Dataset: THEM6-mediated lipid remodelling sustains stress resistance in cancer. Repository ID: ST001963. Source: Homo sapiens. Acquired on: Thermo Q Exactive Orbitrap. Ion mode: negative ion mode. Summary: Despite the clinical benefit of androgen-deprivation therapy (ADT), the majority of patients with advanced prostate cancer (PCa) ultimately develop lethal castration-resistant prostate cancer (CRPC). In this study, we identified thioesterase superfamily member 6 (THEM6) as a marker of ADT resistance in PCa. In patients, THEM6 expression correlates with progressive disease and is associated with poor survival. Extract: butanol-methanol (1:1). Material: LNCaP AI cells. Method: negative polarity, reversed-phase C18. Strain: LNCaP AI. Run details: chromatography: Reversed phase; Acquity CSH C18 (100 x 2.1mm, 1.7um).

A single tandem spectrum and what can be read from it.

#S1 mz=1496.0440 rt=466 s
152.996,68(C3H6O5P-)  255.233,364(C16H31O2-)  256.236,87  281.249,999(C18H33O2-)  282.253,228
747.520,570  748.525,525
Call: Tentative composition C80H153O20P2-.
